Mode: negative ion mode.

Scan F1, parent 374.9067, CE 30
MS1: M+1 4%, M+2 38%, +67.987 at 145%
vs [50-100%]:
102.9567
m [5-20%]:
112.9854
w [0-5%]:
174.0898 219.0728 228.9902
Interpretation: Likely inorganic or metal-containing ion. Elutes at 9.2 min.

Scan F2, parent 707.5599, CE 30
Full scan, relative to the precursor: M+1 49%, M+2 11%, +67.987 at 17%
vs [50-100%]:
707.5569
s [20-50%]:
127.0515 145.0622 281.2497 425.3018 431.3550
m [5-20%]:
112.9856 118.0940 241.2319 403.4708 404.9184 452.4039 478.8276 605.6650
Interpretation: Ion formula probably C41H75N2O7-. Likely class: Carboxylic acids and derivatives. Elutes at 9.2 min.
Annotated peaks: 127.0515 = C5H7N2O2-; 145.0622 = C5H9N2O3-; 281.2497 = C18H33O2-; 425.3018 = C23H41N2O5-; 431.3550 = C28H47O3-; 452.4039 = C32H52O-•; 707.5569 = precursor

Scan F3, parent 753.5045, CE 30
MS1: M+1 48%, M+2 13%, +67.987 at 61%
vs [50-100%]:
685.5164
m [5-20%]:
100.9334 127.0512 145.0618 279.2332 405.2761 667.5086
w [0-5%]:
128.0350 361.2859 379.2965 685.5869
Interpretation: C42H70N2NaO8-; most likely C41H70N2O6 as [M-H+HCOONa]-. No structure assigned. Likely class: Carboxylic acids and derivatives. Another ion of the same compound would help confirm this. Elutes at 9.1 min.
Annotated peaks: 127.0512 = C5H7N2O2-; 145.0618 = C5H9N2O3-; 279.2332 = C18H31O2-; 667.5086 = C41H67N2O5- loss of CH3NaO3

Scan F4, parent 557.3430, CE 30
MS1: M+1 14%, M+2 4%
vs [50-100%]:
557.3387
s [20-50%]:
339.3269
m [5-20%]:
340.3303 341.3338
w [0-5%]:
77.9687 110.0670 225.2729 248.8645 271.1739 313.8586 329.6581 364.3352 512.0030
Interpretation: C30H51O7S-; most likely C30H52O7S as [M-H]-. No structure assigned. The selected precursor is its M+2 isotope peak. Elutes at 9.1 min.

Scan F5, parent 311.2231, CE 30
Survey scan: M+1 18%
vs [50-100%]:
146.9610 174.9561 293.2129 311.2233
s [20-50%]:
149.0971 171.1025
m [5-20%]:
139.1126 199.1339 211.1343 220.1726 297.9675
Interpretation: Ion formula probably C18H31O4-. Elutes at 9.1 min.

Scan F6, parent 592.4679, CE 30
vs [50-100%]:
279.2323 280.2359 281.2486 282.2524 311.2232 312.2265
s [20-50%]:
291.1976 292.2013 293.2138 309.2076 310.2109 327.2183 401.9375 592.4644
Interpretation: Ion formula probably C36H63O6-. The selected precursor is its M+1 isotope peak. Elutes at 9.1 min.

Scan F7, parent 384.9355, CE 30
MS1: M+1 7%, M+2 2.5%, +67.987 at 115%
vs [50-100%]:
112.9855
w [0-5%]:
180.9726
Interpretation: Reads as salt cluster ion (C6O6F9Na2-). Elutes at 9.2 min.

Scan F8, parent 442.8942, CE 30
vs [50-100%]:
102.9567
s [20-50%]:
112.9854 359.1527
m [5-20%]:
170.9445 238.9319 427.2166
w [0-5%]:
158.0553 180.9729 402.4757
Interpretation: Likely inorganic or metal-containing ion. The spectrum may be mixed. Elutes at 9.2 min.

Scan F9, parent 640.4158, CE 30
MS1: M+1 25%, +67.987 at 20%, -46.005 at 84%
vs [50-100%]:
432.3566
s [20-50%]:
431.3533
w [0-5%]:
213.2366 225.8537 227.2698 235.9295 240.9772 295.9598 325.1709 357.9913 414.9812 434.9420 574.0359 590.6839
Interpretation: Composition C35H59O10-; not identified further. The selected precursor is its M+1 isotope peak. Elutes at 9.1 min.

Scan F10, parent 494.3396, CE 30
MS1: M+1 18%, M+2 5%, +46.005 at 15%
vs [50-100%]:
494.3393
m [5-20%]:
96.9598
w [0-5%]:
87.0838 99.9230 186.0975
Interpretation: Ion formula probably C29H49O4S-. The selected precursor is its M+1 isotope peak. Elutes at 9.2 min.

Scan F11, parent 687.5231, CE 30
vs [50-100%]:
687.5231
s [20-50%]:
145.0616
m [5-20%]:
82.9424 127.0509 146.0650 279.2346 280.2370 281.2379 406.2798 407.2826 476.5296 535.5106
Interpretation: Ion formula probably C41H69N2O6-. The selected precursor is its M+2 isotope peak. The spectrum may be mixed. Elutes at 9.2 min.

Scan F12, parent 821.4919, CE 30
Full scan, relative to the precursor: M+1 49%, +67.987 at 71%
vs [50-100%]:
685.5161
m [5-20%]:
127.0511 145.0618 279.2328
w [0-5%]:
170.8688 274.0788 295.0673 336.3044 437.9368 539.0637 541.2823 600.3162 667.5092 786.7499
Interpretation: No annotation. Elutes at 9.2 min.

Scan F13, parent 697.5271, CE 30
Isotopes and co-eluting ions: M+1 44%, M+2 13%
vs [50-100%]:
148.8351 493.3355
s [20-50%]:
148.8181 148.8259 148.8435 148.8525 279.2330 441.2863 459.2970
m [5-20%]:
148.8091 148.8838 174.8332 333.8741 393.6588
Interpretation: Likely inorganic or metal-containing ion. Elutes at 9.2 min.

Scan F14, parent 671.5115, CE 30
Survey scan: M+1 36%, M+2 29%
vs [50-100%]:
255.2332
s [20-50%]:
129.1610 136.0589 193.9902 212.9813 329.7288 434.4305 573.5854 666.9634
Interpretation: Ion formula probably C38H71O9-. This scan alone may not settle the call. Much of the strong signal is not assigned to this ion. Elutes at 9.2 min.

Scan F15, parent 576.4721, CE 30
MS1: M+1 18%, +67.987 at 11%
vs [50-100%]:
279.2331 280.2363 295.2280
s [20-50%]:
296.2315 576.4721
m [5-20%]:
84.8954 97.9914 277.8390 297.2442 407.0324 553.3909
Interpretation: Composition C36H63O5-; not identified further. Likely class: Fatty Acyls. The selected precursor is its M+1 isotope peak. Elutes at 9.2 min.

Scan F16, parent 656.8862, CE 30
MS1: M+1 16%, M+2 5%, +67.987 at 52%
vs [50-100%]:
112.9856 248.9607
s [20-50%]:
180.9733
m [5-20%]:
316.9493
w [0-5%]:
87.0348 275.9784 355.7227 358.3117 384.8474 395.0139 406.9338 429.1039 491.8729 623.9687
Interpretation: Likely inorganic or metal-containing ion. Elutes at 9.1 min.

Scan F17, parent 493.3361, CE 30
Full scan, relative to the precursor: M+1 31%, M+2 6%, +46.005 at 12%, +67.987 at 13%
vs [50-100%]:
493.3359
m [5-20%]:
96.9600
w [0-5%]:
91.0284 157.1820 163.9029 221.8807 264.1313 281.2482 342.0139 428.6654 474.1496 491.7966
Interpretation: [M-H]- of C29H50O4S; probably beta-Sitosteryl sulfate, CCC(CCC(C)C1CCC2C3CC=C4CC(OS(=O)(=O)O)CCC4(C)C3CCC12C)C(C)C or a near isomer. Likely class: Steroids and steroid derivatives. Elutes at 9.2 min.
Annotated peaks: 96.9600 = HO4S-; 281.2482 = C18H33O2-; 493.3359 = precursor
Candidates for C29H50O4S [M-H]-, with the chance of each: beta-Sitosteryl sulfate, CCC(CCC(C)C1CCC2C3CC=C4CC(OS(=O)(=O)O)CCC4(C)C3CCC12C)C(C)C: 0.35; CCC(CCC(C)C1CCC2C3=CCC4CC(OS(=O)(=O)O)CCC4(C)C3CCC21C)C(C)C: 0.14; CC(C)CCCC(C)C1CCC2(C)C3CC=C4CC(OS(=O)(=O)O)CCC4(C)C3(C)CCC12C: 0.08; CCC(CCC(C)C1CCC2C3C=CC4CC(OS(=O)(=O)O)CCC4(C)C3CCC12C)C(C)C: 0.06; something else: 0.37

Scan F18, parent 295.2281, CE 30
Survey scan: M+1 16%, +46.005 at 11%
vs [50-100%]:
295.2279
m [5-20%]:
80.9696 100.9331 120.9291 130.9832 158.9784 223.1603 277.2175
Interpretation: Composition C18H31O3-; not identified further. May be an in-source fragment. Elutes at 9.1 min.

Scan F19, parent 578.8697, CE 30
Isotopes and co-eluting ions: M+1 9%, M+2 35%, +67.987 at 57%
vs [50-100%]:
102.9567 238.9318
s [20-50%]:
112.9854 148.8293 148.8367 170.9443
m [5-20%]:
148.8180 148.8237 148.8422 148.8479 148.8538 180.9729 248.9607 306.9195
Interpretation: Likely inorganic or metal-containing ion. Elutes at 9.1 min.

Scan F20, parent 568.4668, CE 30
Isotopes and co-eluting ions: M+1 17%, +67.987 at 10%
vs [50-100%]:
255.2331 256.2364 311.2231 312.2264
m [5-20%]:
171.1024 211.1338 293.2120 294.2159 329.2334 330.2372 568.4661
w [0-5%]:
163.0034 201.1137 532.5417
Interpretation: Composition C34H63O6-; not identified further. The selected precursor is its M+1 isotope peak. Elutes at 9.2 min.

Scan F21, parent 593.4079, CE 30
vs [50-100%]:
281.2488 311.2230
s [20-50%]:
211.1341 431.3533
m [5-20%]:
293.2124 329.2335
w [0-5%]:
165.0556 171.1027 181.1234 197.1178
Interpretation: C34H57O8-; most likely C34H58O8 as [M-H]-. No structure assigned. The spectrum may be mixed. Elutes at 9.1 min.
Annotated peaks: 171.1027 = C9H15O3-; 211.1341 = C12H19O3-; 281.2488 = C18H33O2-; 293.2124 = C18H29O3-; 311.2230 = C18H31O4-; 329.2335 = C18H33O5-; 431.3533 = C28H47O3-

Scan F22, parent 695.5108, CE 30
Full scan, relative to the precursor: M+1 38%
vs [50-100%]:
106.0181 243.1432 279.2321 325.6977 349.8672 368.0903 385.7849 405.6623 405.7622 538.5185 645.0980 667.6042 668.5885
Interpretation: Likely inorganic or metal-containing ion. Elutes at 9.1 min.

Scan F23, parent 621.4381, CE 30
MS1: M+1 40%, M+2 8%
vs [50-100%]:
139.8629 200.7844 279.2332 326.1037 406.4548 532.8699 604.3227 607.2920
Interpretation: Tentatively Daucosterol, CCC(CCC(C)C1CCC2C3CC=C4CC(OC5OC(CO)C(O)C(O)C5O)CCC4(C)C3CCC12C)C(C)C or a related isomer (C35H60O6, [M+HCOO]-). Elutes at 9.2 min.

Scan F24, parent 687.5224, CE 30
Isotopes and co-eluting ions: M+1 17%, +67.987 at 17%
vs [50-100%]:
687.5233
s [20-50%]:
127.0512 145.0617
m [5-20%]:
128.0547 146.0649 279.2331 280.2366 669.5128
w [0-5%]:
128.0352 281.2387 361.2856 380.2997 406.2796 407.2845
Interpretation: Ion formula probably C41H69N2O6-. The selected precursor is its M+2 isotope peak. Elutes at 9.1 min.

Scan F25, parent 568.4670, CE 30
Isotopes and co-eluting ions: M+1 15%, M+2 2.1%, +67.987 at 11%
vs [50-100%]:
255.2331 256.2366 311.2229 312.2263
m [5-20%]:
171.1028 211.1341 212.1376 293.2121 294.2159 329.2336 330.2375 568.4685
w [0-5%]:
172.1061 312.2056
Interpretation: Composition C34H63O6-; not identified further. The selected precursor is its M+1 isotope peak. Elutes at 9.1 min.

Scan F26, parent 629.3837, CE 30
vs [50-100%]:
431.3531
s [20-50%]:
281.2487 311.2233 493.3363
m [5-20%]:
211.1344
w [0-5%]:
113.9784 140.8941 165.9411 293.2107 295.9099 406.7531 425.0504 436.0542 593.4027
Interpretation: C34H58ClO8-; most likely C34H58O8 as [M+Cl]-. No structure assigned. Another ion of the same compound would help confirm this. The spectrum may be mixed. Elutes at 9.1 min.
Annotated peaks: 211.1344 = C12H19O3-; 281.2487 = C18H33O2-; 311.2233 = C18H31O4-; 431.3531 = C28H47O3-

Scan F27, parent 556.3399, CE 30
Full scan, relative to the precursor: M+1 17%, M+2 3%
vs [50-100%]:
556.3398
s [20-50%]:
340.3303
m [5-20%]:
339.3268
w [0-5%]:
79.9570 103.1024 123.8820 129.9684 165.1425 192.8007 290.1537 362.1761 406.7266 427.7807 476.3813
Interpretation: Composition C30H51O7S-; not identified further. The selected precursor is its M+1 isotope peak. Elutes at 9.2 min.

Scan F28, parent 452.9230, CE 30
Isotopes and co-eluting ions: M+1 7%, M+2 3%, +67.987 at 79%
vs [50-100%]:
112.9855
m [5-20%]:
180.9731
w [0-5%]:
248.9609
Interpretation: Reads as salt cluster ion (C7H7O14Na6-). Elutes at 9.2 min.

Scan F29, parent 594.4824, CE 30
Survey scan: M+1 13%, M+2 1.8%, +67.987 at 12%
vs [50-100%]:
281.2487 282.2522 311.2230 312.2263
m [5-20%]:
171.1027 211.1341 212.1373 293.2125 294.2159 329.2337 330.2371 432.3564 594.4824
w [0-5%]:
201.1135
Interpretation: Composition C36H65O6-; not identified further. Likely class: Fatty Acyls. The selected precursor is its M+1 isotope peak. Elutes at 9.2 min.

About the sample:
Species: Helicoverpa armigera
Mass spectrometer: Thermo Fusion Tribrid Orbitrap
Study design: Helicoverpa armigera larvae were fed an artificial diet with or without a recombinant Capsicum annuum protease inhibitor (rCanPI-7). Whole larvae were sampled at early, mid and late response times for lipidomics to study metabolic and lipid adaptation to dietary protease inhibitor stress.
Treatment: artificial diet (control)
Material: whole larvae
Time: mid response (12-24 h)
Method: negative mode
Medium: artificial diet
Project: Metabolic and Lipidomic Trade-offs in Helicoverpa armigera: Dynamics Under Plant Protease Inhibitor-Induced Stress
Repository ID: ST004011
